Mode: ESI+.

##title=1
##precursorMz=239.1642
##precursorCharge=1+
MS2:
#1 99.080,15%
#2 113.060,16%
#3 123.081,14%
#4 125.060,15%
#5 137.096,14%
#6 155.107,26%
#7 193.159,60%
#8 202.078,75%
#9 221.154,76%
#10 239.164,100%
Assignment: Likely formula C14H22O3 ([M+H]+, ion C14H23O3+). Observed at 335 s.
Fragment ions: 99.080: C6H11O+; 113.060: C6H9O2+; 123.081: C8H11O+; 125.060: C7H9O2+; 137.096: C9H13O+; 155.107: C9H15O2+ (C5H8O lost); 193.159: C13H21O+ (CH2O2 lost); 221.154: C14H21O2+ (H2O lost); 239.164: C14H23O3+ (precursor)

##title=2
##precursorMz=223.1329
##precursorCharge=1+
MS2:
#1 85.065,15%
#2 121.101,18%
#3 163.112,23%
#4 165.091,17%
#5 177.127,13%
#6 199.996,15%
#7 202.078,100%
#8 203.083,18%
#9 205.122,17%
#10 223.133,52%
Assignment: Likely formula C13H18O3 ([M+H]+, ion C13H19O3+). Observed at 335 s.

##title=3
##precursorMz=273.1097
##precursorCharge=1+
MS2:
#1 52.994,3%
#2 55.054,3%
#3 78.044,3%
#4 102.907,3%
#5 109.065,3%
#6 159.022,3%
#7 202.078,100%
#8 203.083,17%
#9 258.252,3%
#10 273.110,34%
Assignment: Ion formula C14H18NaO4+; adduct and structure open. Another ion of the same compound would help confirm this. Much of the strong signal is not assigned to this ion. Observed at 336 s.

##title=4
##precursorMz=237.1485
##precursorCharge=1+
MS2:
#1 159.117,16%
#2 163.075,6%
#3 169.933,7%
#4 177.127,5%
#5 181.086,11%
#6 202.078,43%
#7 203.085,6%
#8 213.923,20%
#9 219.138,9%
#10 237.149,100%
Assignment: Likely formula C14H20O3 ([M+H]+, ion C14H21O3+). Observed at 337 s.

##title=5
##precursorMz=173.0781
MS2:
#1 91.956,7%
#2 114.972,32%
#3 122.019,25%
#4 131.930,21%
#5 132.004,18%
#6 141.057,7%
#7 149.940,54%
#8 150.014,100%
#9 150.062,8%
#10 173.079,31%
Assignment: Tentative composition C6H14NaO4+. Much of the strong signal is not assigned to this ion. Observed at 338 s.

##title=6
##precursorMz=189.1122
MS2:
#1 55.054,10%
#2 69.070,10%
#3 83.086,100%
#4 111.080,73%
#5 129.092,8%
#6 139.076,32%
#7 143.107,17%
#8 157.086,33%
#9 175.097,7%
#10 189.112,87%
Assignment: Tentatively Suberic acid monomethyl ester, COC(=O)CCCCCCC(=O)O or a related isomer (C9H16O4, [M+H]+). Observed at 340 s.
Ranked candidates for C9H16O4 [M+H]+: Suberic acid monomethyl ester, COC(=O)CCCCCCC(=O)O (34%); Azelaic acid, O=C(O)CCCCCCCC(=O)O (10%); not listed (56%)
Fragment ions: 55.054: C4H7+; 69.070: C5H9+; 83.086: C6H11+; 111.080: C7H11O+ (C2H6O3 lost); 129.092: C7H13O2+ (C2H4O2 lost); 139.076: C8H11O2+ (CH6O2 lost); 143.107: C8H15O2+ (CH2O2 lost); 157.086: C8H13O3+ (CH4O lost); 175.097: C8H15O4+ (CH2 lost); 189.112: C9H17O4+ (precursor)

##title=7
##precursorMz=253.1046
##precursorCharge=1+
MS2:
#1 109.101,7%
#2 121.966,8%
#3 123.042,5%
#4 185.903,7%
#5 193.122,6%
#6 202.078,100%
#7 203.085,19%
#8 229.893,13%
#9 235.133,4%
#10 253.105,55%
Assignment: Ion formula C11H18NaO5+; adduct and structure open. Another ion of the same compound would help confirm this. Much of the strong signal is not assigned to this ion. Observed at 341 s.

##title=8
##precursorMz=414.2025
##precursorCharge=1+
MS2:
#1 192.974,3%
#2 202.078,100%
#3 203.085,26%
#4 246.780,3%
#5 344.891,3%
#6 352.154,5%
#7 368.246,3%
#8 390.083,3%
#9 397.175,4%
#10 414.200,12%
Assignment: Tentative composition C22H28N3O5+. Observed at 342 s.
Fragment ions: 352.154: C21H22NO4+ (CH6N2O lost); 414.200: C22H28N3O5+ (precursor)

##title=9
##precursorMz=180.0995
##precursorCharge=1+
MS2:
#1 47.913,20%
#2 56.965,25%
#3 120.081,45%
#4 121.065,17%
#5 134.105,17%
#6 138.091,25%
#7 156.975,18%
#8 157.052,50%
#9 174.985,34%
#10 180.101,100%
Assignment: Small ions: 138.091 C8H12NO+. Observed at 342 s.

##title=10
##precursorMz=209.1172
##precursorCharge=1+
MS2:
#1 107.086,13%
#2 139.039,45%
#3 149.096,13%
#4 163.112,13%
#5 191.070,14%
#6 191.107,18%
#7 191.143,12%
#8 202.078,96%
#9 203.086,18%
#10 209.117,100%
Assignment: Ion formula C12H17O3+; adduct and structure open. Observed at 344 s.

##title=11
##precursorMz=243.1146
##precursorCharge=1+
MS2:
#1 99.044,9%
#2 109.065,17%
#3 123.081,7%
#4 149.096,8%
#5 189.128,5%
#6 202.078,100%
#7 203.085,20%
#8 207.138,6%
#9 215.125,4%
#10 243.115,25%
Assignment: Small ions: 149.096 C10H13O+, 123.081 C8H11O+, 109.065 C7H9O+, 99.044 C5H7O2+. Observed at 346 s.

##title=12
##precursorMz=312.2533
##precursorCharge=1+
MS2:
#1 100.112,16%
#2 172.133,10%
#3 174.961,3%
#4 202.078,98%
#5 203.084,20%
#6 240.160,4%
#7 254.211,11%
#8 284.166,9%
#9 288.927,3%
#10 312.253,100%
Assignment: Small ions: 172.133 C9H18NO2+, 100.112 C6H14N+. Observed at 346 s.

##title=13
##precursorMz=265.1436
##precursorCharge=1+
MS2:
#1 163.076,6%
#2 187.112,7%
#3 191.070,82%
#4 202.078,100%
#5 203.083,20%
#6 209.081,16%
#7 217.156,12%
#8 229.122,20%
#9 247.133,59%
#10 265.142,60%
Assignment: Precursor loses H2O to 247.133, 2 H2O to 229.122, C4H8 to 209.081. Observed at 347 s.

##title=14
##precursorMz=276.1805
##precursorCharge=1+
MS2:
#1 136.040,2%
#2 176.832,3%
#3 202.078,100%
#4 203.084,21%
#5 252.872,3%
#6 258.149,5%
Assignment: Tentative composition C13H26NO5+. Another ion of the same compound would help confirm this. Much of the strong signal is not assigned to this ion. Observed at 347 s.

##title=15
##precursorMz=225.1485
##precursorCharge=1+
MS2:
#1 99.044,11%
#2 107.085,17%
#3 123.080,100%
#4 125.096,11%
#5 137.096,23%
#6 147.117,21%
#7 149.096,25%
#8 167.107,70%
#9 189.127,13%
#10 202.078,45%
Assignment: Likely formula C13H20O3 ([M+H]+, ion C13H21O3+). Observed at 348 s.
Fragment ions: 99.044: C5H7O2+; 107.085: C8H11+; 123.080: C8H11O+; 125.096: C8H13O+; 137.096: C9H13O+ (C4H8O2 lost); 147.117: C11H15+ (C2H6O3 lost); 149.096: C10H13O+ (C3H8O2 lost); 167.107: C10H15O2+ (C3H6O lost); 189.127: C13H17O+ (2 H2O lost)

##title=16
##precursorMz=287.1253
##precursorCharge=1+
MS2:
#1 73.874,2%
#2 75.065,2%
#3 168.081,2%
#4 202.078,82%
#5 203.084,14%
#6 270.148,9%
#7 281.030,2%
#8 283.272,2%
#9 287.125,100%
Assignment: Ion formula C15H20NaO4+; adduct and structure open. Another ion of the same compound would help confirm this. Observed at 350 s.

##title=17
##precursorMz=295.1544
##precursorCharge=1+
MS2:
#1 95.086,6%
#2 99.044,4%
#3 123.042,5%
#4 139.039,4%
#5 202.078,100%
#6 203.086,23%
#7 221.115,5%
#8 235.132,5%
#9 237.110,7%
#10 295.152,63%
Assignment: Small ions: 95.086 C7H11+. Candidate ion formulas, none certain: C16H23O5+, score 0.11. Observed at 350 s.

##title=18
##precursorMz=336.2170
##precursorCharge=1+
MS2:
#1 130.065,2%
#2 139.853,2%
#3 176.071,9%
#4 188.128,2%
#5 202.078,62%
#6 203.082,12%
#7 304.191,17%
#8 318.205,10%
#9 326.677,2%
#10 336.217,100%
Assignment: Precursor loses H2O to 318.205, CH4O to 304.191. Candidate ion formulas, none certain: C19H30NO4+, score 0.78. Top candidate: [M+H]+ of C19H29NO4. Assuming C19H30NO4+: assigned ions: 304.191 C18H26NO3+, 176.071 C10H10NO2+. Observed at 352 s.

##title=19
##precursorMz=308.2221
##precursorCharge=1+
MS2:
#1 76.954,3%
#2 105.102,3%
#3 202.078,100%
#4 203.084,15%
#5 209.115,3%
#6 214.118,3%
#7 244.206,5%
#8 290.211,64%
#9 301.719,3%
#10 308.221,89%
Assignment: Tentative composition C18H30NO3+. Observed at 353 s.

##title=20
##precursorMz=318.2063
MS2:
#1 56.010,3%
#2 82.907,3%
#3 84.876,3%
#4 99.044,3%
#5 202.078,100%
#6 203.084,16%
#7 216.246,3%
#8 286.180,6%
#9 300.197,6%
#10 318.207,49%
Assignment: Candidate ion formulas, none certain: C19H28NO3+, score 0.29. Observed at 353 s.

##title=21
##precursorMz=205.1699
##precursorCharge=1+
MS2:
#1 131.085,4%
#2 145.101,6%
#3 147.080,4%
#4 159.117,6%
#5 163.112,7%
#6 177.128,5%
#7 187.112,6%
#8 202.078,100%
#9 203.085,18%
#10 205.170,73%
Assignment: Small ions: 159.117 C12H15+, 145.101 C11H13+. Observed at 353 s.

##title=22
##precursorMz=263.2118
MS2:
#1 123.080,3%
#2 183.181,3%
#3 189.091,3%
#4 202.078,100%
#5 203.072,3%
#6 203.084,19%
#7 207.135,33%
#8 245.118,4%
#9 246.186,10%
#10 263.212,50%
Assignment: Tentative composition C16H27N2O+. Another ion of the same compound would help confirm this. Much of the strong signal is not assigned to this ion. Observed at 354 s.

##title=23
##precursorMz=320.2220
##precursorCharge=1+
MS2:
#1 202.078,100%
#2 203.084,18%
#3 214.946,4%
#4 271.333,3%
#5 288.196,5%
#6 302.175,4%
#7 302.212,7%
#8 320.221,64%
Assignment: Tentative composition C19H30NO3+. Another ion of the same compound would help confirm this. Much of the strong signal is not assigned to this ion. Observed at 355 s.

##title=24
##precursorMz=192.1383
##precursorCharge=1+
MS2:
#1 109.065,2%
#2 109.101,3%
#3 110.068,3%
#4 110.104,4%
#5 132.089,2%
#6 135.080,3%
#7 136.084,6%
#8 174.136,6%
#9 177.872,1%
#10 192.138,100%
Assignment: Small ions: 135.080 C9H11O+, 109.101 C8H13+, 109.065 C7H9O+. Observed at 356 s.

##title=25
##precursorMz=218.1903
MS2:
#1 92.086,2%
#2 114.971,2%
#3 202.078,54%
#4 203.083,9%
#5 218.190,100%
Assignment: Tentative composition C15H24N+. Observed at 356 s.

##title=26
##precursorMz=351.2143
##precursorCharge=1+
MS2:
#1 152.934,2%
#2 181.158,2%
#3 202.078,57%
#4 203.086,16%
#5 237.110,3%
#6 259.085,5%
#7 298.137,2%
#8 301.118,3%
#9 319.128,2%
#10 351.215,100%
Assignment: Tentative composition C18H32NaO5+. The call may need more than this one scan. Observed at 357 s.

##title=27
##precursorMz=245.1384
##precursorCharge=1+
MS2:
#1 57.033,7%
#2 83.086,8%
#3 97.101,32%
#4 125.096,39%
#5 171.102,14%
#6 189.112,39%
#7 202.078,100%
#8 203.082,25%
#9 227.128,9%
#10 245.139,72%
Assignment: Ion formula C12H21O5+; adduct and structure open. Another ion of the same compound would help confirm this. Observed at 359 s.

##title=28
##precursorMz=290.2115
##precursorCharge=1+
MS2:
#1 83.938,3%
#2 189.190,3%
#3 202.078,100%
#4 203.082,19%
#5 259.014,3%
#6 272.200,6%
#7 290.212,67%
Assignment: Tentative composition C18H28NO2+. Much of the strong signal is not assigned to this ion. Observed at 360 s.

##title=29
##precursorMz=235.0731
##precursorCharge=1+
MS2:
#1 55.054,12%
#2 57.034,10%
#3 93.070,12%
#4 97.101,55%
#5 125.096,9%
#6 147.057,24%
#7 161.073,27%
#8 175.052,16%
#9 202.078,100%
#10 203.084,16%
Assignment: Ion formula C11H16KO3+; adduct and structure open. Class: Benzofurans. Another ion of the same compound would help confirm this. Observed at 361 s.
Fragment ions: 55.054: C4H7+; 57.034: C3H5O+; 93.070: C7H9+; 97.101: C7H13+; 125.096: C8H13O+; 147.057: C8H12K+ (C3H4O3 lost); 161.073: C9H14K+ (C2H2O3 lost); 175.052: C9H12KO+ (C2H4O2 lost)

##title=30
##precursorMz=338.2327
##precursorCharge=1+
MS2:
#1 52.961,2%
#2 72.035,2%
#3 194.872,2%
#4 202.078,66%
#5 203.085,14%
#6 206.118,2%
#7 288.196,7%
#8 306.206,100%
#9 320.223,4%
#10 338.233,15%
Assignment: Likely formula C19H31NO4 ([M+H]+, ion C19H32NO4+). Observed at 363 s.
Fragment ions: 288.196: C18H26NO2+ (CH6O2 lost); 306.206: C18H28NO3+ (CH4O lost); 320.223: C19H30NO3+ (H2O lost); 338.233: C19H32NO4+ (precursor)

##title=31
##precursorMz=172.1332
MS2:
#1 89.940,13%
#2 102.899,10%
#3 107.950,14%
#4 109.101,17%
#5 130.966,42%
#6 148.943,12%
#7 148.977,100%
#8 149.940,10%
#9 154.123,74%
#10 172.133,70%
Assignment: Tentative composition C9H18NO2+. Observed at 364 s.

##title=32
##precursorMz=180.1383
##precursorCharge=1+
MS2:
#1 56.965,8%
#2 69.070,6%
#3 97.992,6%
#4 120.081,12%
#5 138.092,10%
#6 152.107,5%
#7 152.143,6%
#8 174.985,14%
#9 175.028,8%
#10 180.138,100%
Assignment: Tentative composition C11H18NO+. Observed at 365 s.
Fragment ions: 69.070: C5H9+; 120.081: C8H10N+ (C3H8O lost); 138.092: C8H12NO+ (C3H6 lost); 152.107: C9H14NO+ (C2H4 lost); 152.143: C10H18N+ (CO lost); 180.138: C11H18NO+ (precursor)

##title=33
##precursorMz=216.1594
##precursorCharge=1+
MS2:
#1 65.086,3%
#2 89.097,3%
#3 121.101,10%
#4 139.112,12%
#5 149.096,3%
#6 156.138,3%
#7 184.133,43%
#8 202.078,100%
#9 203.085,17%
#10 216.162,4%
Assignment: Tentative composition C11H22NO3+. Much of the strong signal is not assigned to this ion. Observed at 365 s.

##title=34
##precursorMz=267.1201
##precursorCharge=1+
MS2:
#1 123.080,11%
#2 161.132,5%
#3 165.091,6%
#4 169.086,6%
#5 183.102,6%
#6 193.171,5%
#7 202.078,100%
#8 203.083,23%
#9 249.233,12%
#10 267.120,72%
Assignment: Tentative composition C12H20NaO5+. Observed at 366 s.

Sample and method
Listed for the study as a whole: Synechococcus, environmental samples
Instrument: Orbitrap Exploris 480
Study design: An interlaboratory ring trial of LC-MS/MS on dissolved organic matter (DOM) from seawater mixed with a Synechococcus algal extract at defined proportions. The design compares sample mixes of marine DOM and algal extract, with blanks and QC mixes, to test reproducibility across laboratories.
Method: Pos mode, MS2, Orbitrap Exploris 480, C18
Material: algal extract only
Data set: DOM Interlab Ring Trial LCMS - Lab 26
Tags: LCMS, DOM, Algal, Interlab
